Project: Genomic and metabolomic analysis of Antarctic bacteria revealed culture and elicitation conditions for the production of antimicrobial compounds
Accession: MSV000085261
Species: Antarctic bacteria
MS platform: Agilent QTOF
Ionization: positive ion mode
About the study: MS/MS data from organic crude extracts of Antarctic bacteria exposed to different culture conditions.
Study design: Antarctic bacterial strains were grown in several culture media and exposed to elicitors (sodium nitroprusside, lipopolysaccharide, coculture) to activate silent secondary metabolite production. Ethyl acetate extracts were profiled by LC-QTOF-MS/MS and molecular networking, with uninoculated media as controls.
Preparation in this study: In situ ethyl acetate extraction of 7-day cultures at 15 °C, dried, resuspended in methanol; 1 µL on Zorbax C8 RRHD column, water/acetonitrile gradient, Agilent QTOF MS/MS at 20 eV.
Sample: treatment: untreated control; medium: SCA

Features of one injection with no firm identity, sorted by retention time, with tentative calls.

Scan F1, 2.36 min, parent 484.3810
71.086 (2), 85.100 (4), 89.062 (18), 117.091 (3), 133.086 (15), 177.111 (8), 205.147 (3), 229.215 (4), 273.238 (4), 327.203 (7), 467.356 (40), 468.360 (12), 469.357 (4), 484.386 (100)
Neutral losses: NH3 to 467.356. Main product ions: 467.356 C24H51O8+, 327.203 C14H31O8+, 229.215 C14H29O2+, 177.111 C8H17O4+, 133.086 C6H13O3+, 85.100 C6H13+. Tentatively CCCCCCCCCCOCCOCCOCCOCCOCCOCCOCCO or a related isomer (C24H50O8, [M+NH4]+). Likely class: Organooxygen compounds.
Chance of each structure for C24H50O8 [M+NH4]+: CCCCCCCCCCOCCOCCOCCOCCOCCOCCOCCO, p=0.58 | CC(C)CCCCCCCOCCOCCOCCOCCOCCOCCOCCO, p=0.06 | not listed, p=0.36

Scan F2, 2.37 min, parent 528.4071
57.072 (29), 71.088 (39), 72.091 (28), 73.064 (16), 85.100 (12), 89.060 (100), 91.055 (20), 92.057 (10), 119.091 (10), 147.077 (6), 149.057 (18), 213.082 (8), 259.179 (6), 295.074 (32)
Main product ions: 91.055 C7H7+, 89.060 C4H9O2+, 73.064 C4H9O+. Tentatively CCCCCCCCCCOCCOCCOCCOCCOCCOCCOCCOCCO or a related isomer (C26H54O9, [M+NH4]+).
Chance of each structure for C26H54O9 [M+NH4]+: CCCCCCCCCCOCCOCCOCCOCCOCCOCCOCCOCCO, p=0.66 | not listed, p=0.34

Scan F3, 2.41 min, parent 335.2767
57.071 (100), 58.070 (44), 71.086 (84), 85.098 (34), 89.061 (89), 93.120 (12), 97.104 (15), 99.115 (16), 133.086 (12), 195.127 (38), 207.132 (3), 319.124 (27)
Tentatively 2-[2-[2-(2-decoxyethoxy)ethoxy]ethoxy]ethanol, CCCCCCCCCCOCCOCCOCCOCCO or a related isomer (C18H38O5, [M+H]+). Likely class: Organooxygen compounds.
Chance of each structure for C18H38O5 [M+H]+: 2-[2-[2-(2-decoxyethoxy)ethoxy]ethoxy]ethanol, CCCCCCCCCCOCCOCCOCCOCCO, p=0.65 | not listed, p=0.35

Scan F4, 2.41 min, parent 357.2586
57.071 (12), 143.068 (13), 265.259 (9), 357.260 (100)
Likely formula C20H36O5 ([M+H]+, ion C20H37O5+). A better scan would help confirm this.

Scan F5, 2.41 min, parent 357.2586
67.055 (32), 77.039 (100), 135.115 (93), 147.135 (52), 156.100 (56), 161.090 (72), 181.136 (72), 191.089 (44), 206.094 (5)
Best ion formula, uncertain: C20H37O5+. A better scan would help confirm this.

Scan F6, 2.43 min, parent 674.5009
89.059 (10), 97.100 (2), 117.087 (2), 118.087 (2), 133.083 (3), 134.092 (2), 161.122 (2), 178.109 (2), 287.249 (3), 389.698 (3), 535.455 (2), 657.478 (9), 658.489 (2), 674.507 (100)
Neutral losses: NH3 to 657.478. Ion formula C33H72NO12+; adduct and structure open. Likely class: Organooxygen compounds. A better scan would help confirm this.

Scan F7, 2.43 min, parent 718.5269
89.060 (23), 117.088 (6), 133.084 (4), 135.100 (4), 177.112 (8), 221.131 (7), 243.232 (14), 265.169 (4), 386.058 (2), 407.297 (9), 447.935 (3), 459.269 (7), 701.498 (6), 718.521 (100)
Neutral losses: NH3 to 701.498. Best ion formula, uncertain: C35H76NO13+.

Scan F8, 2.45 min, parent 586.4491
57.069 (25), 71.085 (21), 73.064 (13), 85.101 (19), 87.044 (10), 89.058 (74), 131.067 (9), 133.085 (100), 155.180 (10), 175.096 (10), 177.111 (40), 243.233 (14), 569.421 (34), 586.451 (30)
Neutral losses: NH3 to 569.421. Tentatively CCCCCCCCCCCOCCOCCOCCOCCOCCOCCOCCOCCOCCO or a related isomer (C29H60O10, [M+NH4]+). Likely class: Organooxygen compounds.
Chance of each structure for C29H60O10 [M+NH4]+: CCCCCCCCCCCOCCOCCOCCOCCOCCOCCOCCOCCOCCO, p=0.68 | not listed, p=0.32

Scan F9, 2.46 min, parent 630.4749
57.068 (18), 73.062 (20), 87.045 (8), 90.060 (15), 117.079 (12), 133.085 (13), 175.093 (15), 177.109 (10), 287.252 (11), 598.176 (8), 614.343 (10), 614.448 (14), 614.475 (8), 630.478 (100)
Ion formula C31H68NO11+; adduct and structure open. A better scan would help confirm this.

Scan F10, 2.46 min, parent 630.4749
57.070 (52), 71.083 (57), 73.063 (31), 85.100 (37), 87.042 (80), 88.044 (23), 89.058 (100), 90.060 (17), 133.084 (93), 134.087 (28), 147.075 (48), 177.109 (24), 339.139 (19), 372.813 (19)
Best ion formula, uncertain: C31H68NO11+. A better scan would help confirm this. Much of the strong signal is not assigned to this ion.

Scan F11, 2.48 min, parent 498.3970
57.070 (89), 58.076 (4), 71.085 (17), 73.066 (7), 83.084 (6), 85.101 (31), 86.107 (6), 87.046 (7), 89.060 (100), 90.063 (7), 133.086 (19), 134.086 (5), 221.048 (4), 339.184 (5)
Assigned ions: 89.060 C4H9O2+, 57.070 C4H9+. Tentatively CCCCCCCCCCCOCCOCCOCCOCCOCCOCCOCCO or a related isomer (C25H52O8, [M+NH4]+). Likely class: Organooxygen compounds.
Chance of each structure for C25H52O8 [M+NH4]+: CCCCCCCCCCCOCCOCCOCCOCCOCCOCCOCCO, p=0.55 | not listed, p=0.45

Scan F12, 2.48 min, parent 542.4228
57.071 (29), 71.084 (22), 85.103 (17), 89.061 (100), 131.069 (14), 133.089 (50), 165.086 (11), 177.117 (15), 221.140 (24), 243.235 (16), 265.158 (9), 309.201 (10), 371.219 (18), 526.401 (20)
Best ion formula, uncertain: C27H60NO9+. Likely class: Organooxygen compounds.

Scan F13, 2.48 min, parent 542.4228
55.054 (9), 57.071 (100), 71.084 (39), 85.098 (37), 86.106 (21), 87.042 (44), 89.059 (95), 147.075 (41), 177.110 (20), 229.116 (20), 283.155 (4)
Tentatively CCCCCCCCCCCOCCOCCOCCOCCOCCOCCOCCOCCO or a related isomer (C27H56O9, [M+NH4]+).
Chance of each structure for C27H56O9 [M+NH4]+: CCCCCCCCCCCOCCOCCOCCOCCOCCOCCOCCOCCO, p=0.56 | CCCCCCCCCCCCOCOCCOCCOCCOCCOCCOCCOCCO, p=0.04 | not listed, p=0.40

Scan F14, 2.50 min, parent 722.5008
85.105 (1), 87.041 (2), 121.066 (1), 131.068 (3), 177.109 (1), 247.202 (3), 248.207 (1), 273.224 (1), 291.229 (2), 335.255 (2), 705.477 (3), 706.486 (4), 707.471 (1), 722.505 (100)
Neutral losses: NH3 to 705.477. Tentatively CCCCCCCCCc1ccc(OCCOCCOCCOCCOCCOCCOCCOCCOCCOCCOCCO)cc1 or a related isomer (C37H68O12, [M+NH4]+). A better scan would help confirm this.
Chance of each structure for C37H68O12 [M+NH4]+: CCCCCCCCCc1ccc(OCCOCCOCCOCCOCCOCCOCCOCCOCCOCCOCCO)cc1, p=0.30 | not listed, p=0.70

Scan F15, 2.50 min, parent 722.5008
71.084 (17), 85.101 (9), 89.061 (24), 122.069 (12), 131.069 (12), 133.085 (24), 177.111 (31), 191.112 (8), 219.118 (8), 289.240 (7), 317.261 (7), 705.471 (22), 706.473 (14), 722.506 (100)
Neutral losses: NH3 to 705.471. Main product ions: 705.471 C37H69O12+, 177.111 C8H17O4+, 133.085 C6H13O3+, 71.084 C5H11+. Best ion formula, uncertain: C37H72NO12+.

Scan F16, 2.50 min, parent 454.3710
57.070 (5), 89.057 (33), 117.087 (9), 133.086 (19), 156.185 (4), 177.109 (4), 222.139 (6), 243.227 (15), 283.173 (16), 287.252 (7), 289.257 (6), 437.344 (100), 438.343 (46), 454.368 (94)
Neutral losses: NH3 to 437.344. Ion formula C23H52NO7+; adduct and structure open. Likely class: Organooxygen compounds. A better scan would help confirm this.

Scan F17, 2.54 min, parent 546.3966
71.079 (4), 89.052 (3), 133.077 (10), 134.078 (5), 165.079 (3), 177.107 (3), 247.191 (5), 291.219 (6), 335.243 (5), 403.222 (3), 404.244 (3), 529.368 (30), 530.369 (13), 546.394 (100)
Neutral losses: NH3 to 529.368. Ion formula C29H56NO8+; adduct and structure open. A better scan would help confirm this.

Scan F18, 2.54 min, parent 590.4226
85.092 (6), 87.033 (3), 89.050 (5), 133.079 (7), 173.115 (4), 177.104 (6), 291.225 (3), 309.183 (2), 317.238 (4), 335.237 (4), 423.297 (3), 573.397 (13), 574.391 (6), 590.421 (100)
Neutral losses: NH3 to 573.397. Ion formula C31H60NO9+; adduct and structure open. A better scan would help confirm this.

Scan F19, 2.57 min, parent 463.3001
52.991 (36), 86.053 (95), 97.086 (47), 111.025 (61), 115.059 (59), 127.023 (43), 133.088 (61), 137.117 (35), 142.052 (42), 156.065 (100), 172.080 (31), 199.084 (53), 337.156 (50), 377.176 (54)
Best ion formula, uncertain: C25H44NaO6+. A better scan would help confirm this.

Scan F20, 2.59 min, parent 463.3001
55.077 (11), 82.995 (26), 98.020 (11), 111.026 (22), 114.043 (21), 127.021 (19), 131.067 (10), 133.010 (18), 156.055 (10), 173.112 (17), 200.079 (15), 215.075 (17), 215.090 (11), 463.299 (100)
Best ion formula, uncertain: C25H44NaO6+. A better scan would help confirm this.

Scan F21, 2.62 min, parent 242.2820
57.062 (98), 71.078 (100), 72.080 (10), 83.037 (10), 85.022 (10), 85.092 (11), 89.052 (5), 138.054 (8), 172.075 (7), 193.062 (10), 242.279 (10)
Ion formula C16H36N+; adduct and structure open. A better scan would help confirm this. Much of the strong signal is not assigned to this ion.

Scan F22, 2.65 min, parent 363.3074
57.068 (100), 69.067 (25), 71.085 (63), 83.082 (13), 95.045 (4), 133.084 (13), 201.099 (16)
Best ion formula, uncertain: C20H43O5+. Much of the strong signal is not assigned to this ion.

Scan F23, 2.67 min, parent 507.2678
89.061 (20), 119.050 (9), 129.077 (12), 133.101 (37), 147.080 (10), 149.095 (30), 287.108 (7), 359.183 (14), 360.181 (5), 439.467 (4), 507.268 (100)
Fragments: 149.095 C10H13O+, 133.101 C10H13+. [M+Na]+ of C29H40O6, probably CCCc1ccc(C2OC(C(O)CO)C3OC(c4ccc(CCC)cc4)OC(CCC)C3O2)cc1.
Chance of each structure for C29H40O6 [M+Na]+: CCCc1ccc(C2OC(C(O)CO)C3OC(c4ccc(CCC)cc4)OC(CCC)C3O2)cc1, p=0.82 | not listed, p=0.18

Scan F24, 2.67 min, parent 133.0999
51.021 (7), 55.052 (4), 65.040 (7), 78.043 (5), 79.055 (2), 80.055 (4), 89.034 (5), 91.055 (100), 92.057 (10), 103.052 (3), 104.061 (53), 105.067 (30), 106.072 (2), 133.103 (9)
Ion formula C10H13+; adduct and structure open. A better scan would help confirm this.

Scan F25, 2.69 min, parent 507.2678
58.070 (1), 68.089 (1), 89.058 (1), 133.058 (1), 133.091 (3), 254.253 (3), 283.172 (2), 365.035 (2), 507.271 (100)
Best ion formula, uncertain: C29H40NaO6+. A better scan would help confirm this.

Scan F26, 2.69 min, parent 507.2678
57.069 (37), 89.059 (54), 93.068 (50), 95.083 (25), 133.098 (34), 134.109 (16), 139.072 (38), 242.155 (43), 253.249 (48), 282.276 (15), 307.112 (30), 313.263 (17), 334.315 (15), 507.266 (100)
[M+Na]+ of C29H40O6, probably CCCc1ccc(C2OC(C(O)CO)C3OC(c4ccc(CCC)cc4)OC(CCC)C3O2)cc1. This ion alone may not settle the call.

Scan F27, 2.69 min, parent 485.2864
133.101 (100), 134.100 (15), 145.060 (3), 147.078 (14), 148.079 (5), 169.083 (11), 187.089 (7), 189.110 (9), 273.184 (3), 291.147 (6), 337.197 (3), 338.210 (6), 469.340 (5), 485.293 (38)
[M+H]+ of C29H40O6; best candidate, uncertain: CCCc1ccc(C2OC(C(O)CO)C3OC(c4ccc(CCC)cc4)OC(CCC)C3O2)cc1. A better scan would help confirm this.
Chance of each structure for C29H40O6 [M+H]+: CCCc1ccc(C2OC(C(O)CO)C3OC(c4ccc(CCC)cc4)OC(CCC)C3O2)cc1, p=0.52 | not listed, p=0.48

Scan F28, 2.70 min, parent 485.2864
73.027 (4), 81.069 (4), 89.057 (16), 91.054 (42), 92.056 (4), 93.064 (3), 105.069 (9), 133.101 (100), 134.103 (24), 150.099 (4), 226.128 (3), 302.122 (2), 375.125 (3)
[M+H]+ of C29H40O6, probably CCCc1ccc(C2OC(C(O)CO)C3OC(c4ccc(CCC)cc4)OC(CCC)C3O2)cc1. Likely class: Benzene and substituted derivatives.
Chance of each structure for C29H40O6 [M+H]+: CCCc1ccc(C2OC(C(O)CO)C3OC(c4ccc(CCC)cc4)OC(CCC)C3O2)cc1, p=0.83 | not listed, p=0.17

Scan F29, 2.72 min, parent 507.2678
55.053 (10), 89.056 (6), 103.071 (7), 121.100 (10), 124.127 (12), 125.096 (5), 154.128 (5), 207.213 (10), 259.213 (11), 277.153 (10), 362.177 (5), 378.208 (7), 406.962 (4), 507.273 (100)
Best ion formula, uncertain: C29H40NaO6+. A better scan would help confirm this.
